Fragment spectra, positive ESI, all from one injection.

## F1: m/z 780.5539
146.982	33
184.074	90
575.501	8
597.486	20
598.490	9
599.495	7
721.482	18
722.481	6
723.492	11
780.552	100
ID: Peaks explained: 721.482 C39H71NaO8P+, 575.501 C35H68NaO4+, 146.982 C2H5NaO4P+. Best ion formula, uncertain: C42H80NNaO8P+. Class: Glycerophospholipids. Estimated probability 0.62. Retention 10.2 min.

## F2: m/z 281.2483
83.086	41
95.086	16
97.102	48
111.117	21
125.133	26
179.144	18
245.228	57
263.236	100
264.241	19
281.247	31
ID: Peaks explained: 245.228 C18H29+, 97.102 C7H13+. Likely formula C18H32O2 ([M+H]+, ion C18H33O2+). Estimated probability 0.83. Retention 10.2 min.

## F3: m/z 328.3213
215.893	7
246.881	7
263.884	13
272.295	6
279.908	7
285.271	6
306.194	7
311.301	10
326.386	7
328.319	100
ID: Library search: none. No confident formula. Retention 10.4 min.

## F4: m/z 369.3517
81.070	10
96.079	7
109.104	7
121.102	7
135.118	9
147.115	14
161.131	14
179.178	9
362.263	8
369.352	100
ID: Fragments: 135.118 C10H15+, 81.070 C6H9+. Best ion formula, uncertain: C27H45+. Retention 10.7 min.

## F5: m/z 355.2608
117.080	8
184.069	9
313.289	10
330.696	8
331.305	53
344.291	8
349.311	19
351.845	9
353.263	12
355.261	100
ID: Ion formula C22H36NaO2+; adduct and structure open. This ion alone may not settle the call. Retention 10.8 min.

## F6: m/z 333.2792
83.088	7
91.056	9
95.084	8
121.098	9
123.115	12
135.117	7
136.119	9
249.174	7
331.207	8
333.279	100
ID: Best ion formula, uncertain: C22H37O2+. Retention 10.8 min.

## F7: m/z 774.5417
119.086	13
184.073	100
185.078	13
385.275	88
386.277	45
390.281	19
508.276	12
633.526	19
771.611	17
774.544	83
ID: Ion formula C45H77NO7P+; adduct and structure open. This scan alone may not settle the call. Estimated probability 0.94. Retention 11.2 min.

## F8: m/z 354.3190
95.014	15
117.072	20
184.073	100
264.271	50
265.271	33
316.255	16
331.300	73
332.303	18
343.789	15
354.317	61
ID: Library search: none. No confident formula. Retention 11.3 min.

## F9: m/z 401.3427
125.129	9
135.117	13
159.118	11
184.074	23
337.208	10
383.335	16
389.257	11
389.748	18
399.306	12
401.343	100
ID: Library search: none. No confident formula. By mass alone: 159.118 C12H15+, 135.117 C10H15+. Retention 11.4 min.

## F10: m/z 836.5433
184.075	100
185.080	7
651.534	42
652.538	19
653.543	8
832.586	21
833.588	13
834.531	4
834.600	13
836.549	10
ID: Likely formula C46H78NO10P ([M+H]+, ion C46H79NO10P+). Retention 11.9 min.

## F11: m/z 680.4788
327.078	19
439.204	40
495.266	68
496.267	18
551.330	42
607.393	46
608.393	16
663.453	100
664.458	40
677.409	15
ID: Best ion formula, uncertain: C42H67NO4P+. This scan alone may not settle the call. Estimated probability 0.83. Retention 12.2 min.

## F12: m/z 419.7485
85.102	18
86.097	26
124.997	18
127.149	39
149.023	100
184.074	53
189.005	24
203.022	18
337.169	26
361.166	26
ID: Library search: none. No confident formula. By mass alone: 127.149 C9H19+, 86.097 C5H12N+, 85.102 C6H13+. Retention 12.4 min.

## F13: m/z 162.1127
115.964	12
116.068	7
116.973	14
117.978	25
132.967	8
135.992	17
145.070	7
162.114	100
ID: Best ion formula, uncertain: C7H16NO3+. This scan alone may not settle the call. Retention 12.5 min.

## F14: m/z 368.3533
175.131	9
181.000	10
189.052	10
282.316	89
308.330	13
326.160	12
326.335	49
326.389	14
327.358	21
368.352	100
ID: Best ion formula, uncertain: C23H46NO2+. Retention 12.7 min.

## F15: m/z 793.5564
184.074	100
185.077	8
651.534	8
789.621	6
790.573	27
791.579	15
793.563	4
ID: Best ion formula, uncertain: C45H79NO8P+. The selected precursor is its M+1 isotope peak. Estimated probability 0.84. Retention 12.7 min.

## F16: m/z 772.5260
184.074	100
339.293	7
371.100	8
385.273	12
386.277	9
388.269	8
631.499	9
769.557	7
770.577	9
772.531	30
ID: Best ion formula, uncertain: C45H75NO7P+. This scan alone may not settle the call. Estimated probability 0.84. Retention 12.8 min.

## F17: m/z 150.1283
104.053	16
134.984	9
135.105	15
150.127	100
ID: Ion formula C10H16N+; adduct and structure open. Retention 12.8 min.

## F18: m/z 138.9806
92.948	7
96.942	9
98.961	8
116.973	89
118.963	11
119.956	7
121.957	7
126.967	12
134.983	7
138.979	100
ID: Likely inorganic or metal-containing ion. Estimated probability 0.80. Retention 13.2 min.

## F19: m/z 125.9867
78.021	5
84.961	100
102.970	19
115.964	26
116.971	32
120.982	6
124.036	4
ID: Likely inorganic or metal-containing ion. Estimated probability 0.80. Retention 13.3 min.

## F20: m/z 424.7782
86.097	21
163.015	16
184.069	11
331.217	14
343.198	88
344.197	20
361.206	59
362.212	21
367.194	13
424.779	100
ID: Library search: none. No confident formula. By mass alone: 86.097 C5H12N+. Commonly read as 86.097 (leucine or isoleucine immonium), though other structures fit. Retention 13.4 min.

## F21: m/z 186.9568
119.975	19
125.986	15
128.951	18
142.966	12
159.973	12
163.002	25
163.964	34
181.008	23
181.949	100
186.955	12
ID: Likely inorganic or metal-containing ion. Estimated probability 0.65. Retention 13.5 min.

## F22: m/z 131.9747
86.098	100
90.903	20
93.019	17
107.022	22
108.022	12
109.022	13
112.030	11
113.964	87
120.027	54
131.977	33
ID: Probably not a sample metabolite as such: iron adduct ion, FeC2H6NO2+. This scan alone may not settle the call. Estimated probability 0.94. Retention 13.5 min.

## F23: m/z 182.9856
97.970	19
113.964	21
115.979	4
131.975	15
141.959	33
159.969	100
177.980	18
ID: Likely inorganic or metal-containing ion. Estimated probability 0.80. Retention 13.7 min.

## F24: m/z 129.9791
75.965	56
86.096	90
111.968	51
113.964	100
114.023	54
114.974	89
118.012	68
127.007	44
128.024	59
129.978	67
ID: Likely inorganic or metal-containing ion. Estimated probability 0.65. Retention 13.7 min.

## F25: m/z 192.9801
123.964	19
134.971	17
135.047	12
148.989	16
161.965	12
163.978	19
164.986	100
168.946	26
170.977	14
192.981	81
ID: Likely inorganic or metal-containing ion. Estimated probability 0.65. Retention 13.8 min.

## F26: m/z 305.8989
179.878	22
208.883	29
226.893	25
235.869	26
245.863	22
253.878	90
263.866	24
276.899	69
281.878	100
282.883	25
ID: Likely inorganic or metal-containing ion. Estimated probability 0.65. Retention 13.8 min.

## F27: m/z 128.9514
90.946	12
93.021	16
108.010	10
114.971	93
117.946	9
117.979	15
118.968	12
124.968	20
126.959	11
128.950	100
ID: Likely inorganic or metal-containing ion. Estimated probability 0.65. Retention 13.9 min.

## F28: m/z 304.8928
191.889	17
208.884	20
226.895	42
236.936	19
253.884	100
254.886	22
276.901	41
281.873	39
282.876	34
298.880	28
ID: Likely inorganic or metal-containing ion. Estimated probability 0.65. Retention 13.9 min.

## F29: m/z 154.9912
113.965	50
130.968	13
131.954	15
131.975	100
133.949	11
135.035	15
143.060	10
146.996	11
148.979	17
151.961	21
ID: Likely inorganic or metal-containing ion. Estimated probability 0.65. Retention 13.9 min.

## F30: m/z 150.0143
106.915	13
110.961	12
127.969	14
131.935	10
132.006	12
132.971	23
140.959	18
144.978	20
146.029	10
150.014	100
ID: Likely inorganic or metal-containing ion. Estimated probability 0.65. Retention 14.0 min.

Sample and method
Organism: Mus musculus
Acquired on: Bruker impact HD (Q-TOF)
Time: embryonic day 17.5
Material: placenta
Data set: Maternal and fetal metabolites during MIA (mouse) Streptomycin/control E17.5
